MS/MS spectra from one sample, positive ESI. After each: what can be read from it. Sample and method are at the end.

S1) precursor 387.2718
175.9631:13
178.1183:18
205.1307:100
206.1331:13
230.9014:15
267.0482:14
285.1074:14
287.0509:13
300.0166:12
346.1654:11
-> Ion formula C20H36N4NaO2+; adduct and structure open. This scan alone may not settle the call. (p = 0.95). Observed at 203 s.
Peak formulas, by exact mass: 205.1307 = C10H18N2NaO+

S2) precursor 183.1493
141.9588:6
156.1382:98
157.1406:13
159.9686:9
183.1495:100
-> Likely formula C10H18N2O ([M+H]+, ion C10H19N2O+). This scan alone may not settle the call. (p = 0.92). Observed at 204 s.
Peak formulas, by exact mass: 156.1382 = C9H18NO+ (HCN lost); 183.1495 = C10H19N2O+ precursor

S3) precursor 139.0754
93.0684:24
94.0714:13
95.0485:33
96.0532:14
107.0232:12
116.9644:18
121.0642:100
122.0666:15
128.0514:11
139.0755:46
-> Likely formula C8H10O2 ([M+H]+, ion C8H11O2+). This scan alone may not settle the call. (p = 0.75). Observed at 204 s.
Peak formulas, by exact mass: 93.0684 = C7H9+ (CH2O2 lost); 95.0485 = C6H7O+ (C2H4O lost); 121.0642 = C8H9O+ (H2O lost); 139.0755 = C8H11O2+ precursor

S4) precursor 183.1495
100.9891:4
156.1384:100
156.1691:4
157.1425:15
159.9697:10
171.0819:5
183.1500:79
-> Likely formula C10H18N2O ([M+H]+, ion C10H19N2O+). This scan alone may not settle the call. (p = 0.91). Observed at 205 s.
Peak formulas, by exact mass: 156.1384 = C9H18NO+ (HCN lost); 183.1500 = C10H19N2O+ precursor

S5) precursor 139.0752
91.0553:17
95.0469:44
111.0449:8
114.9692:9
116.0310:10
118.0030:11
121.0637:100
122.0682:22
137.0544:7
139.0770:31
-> Likely formula C8H10O2 ([M+H]+, ion C8H11O2+). This scan alone may not settle the call. (p = 0.75). Observed at 206 s.
Peak formulas, by exact mass: 91.0553 = C7H7+ (CH4O2 lost); 111.0449 = C6H7O2+ (C2H4 lost); 121.0637 = C8H9O+ (H2O lost)

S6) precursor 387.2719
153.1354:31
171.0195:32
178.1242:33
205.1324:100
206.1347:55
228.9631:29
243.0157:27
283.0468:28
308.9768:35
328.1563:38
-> Ion formula C20H36N4NaO2+; adduct and structure open. This scan alone may not settle the call. Observed at 206 s.

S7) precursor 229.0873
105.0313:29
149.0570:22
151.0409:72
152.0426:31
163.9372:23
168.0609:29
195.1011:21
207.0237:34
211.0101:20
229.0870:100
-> Ion formula probably C14H13O3+. Some main peaks are unassigned, so the spectrum may be mixed. Observed at 212 s.

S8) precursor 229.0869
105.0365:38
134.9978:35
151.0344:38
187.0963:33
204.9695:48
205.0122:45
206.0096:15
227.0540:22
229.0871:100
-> Ion formula C14H13O3+; adduct and structure open. This scan alone may not settle the call. Some main peaks are unassigned, so the spectrum may be mixed. Observed at 217 s.

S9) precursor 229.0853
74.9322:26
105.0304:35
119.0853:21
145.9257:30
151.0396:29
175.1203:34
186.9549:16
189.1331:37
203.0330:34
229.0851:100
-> Ion formula C14H13O3+; adduct and structure open. This scan alone may not settle the call. Some main peaks are unassigned, so the spectrum may be mixed. Observed at 224 s.

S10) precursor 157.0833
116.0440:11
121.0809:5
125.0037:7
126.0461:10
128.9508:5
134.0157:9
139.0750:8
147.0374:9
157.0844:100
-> Ion formula probably C6H14NaO3+. Another ion of the same compound would help confirm this. Observed at 226 s.

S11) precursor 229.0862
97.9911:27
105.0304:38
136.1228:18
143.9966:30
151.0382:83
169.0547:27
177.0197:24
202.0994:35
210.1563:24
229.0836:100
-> [M+H]+ of C14H12O3; best candidate, uncertain: oxybenzone, COc1ccc(C(=O)c2ccccc2)c(O)c1. Observed at 227 s.

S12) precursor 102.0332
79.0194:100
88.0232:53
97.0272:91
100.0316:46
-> Ion formula probably C7H4N+. Another ion of the same compound would help confirm this. Some main peaks are unassigned, so the spectrum may be mixed. Observed at 231 s.

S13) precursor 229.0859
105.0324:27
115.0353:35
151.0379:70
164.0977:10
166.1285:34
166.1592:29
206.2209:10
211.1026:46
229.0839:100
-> [M+H]+ of C14H12O3; best candidate, uncertain: oxybenzone, COc1ccc(C(=O)c2ccccc2)c(O)c1. Observed at 236 s.

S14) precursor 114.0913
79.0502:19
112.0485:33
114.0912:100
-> Ion formula C6H12NO+; adduct and structure open. This scan alone may not settle the call. Observed at 237 s.

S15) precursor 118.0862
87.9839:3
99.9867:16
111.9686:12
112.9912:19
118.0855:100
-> Ion formula probably C5H12NO2+. Observed at 238 s.

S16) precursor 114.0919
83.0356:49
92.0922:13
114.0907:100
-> Ion formula C6H12NO+; adduct and structure open. This scan alone may not settle the call. Observed at 239 s.

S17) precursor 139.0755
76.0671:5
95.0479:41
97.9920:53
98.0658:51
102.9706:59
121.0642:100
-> Likely formula C8H10O2 ([M+H]+, ion C8H11O2+). Observed at 241 s.

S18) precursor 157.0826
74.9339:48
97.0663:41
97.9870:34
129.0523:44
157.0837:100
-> Ion formula probably C6H14NaO3+. Another ion of the same compound would help confirm this. Observed at 252 s.

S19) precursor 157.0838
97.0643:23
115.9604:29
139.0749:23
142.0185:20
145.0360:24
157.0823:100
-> Ion formula probably C6H14NaO3+. Another ion of the same compound would help confirm this. Observed at 259 s.

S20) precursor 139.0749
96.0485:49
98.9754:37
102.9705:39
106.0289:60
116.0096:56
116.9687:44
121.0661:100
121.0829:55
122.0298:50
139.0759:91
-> Likely formula C8H10O2 ([M+H]+, ion C8H11O2+). Some main peaks are unassigned, so the spectrum may be mixed. Observed at 260 s.

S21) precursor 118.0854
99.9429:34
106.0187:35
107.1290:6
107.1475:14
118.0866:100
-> Ion formula probably C5H12NO2+. This scan alone may not settle the call. Observed at 261 s.

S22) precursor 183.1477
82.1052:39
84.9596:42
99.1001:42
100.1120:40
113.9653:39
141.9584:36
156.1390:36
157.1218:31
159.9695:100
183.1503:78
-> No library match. No formula scored well. Low-mass fragments fit 100.1120 C6H14N+. Observed at 262 s.

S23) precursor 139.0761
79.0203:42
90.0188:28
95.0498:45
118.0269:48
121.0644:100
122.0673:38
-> Likely formula C8H10O2 ([M+H]+, ion C8H11O2+). Some main peaks are unassigned, so the spectrum may be mixed. Observed at 271 s.

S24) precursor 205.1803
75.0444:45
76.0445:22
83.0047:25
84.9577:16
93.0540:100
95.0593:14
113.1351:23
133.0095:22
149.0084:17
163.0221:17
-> Likely formula C11H24O3 ([M+H]+, ion C11H25O3+). Some main peaks are unassigned, so the spectrum may be mixed. Observed at 275 s.

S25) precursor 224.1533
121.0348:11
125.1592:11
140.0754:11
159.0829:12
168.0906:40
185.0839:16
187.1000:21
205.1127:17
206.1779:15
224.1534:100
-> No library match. No formula scored well. Mass differences fit C4H8 to 168.0906. Observed at 277 s.

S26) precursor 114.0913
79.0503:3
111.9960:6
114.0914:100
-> Ion formula probably C6H12NO+. This scan alone may not settle the call. Observed at 289 s.

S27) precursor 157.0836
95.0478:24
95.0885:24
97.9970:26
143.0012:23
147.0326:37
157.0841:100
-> Ion formula probably C6H14NaO3+. Another ion of the same compound would help confirm this. Observed at 295 s.

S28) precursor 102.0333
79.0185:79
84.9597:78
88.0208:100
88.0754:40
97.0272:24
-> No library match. No formula scored well. Observed at 299 s.

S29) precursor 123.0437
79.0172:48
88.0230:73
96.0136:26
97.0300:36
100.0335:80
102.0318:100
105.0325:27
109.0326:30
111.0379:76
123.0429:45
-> Ion formula probably C7H7O2+. This spectrum alone may not be enough to confirm it. Some main peaks are unassigned, so the spectrum may be mixed. Observed at 300 s.

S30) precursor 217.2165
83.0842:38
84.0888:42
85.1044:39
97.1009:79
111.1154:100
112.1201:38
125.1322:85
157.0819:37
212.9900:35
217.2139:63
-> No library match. No formula scored well. Observed at 303 s.

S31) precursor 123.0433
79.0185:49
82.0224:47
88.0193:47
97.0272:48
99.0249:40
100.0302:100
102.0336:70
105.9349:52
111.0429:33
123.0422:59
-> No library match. No formula scored well. Low-mass fragments fit 79.0185 C5H3O+. Observed at 307 s.

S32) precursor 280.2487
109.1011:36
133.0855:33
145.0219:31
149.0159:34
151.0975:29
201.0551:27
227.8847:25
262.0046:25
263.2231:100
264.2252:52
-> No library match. No formula scored well. Mass differences fit NH3 to 263.2231. Observed at 318 s.

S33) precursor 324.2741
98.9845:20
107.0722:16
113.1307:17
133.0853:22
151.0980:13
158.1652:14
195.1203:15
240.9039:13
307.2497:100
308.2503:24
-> Ion formula probably C16H38NO5+. Some main peaks are unassigned, so the spectrum may be mixed. Observed at 320 s.

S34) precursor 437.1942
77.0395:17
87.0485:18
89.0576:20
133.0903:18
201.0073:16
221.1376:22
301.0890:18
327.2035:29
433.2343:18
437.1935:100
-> Ion formula probably C24H30NaO6+. Another ion of the same compound would help confirm this. Observed at 325 s.

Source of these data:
Source given for the study: Homo sapiens
Acquired on: maXis
Run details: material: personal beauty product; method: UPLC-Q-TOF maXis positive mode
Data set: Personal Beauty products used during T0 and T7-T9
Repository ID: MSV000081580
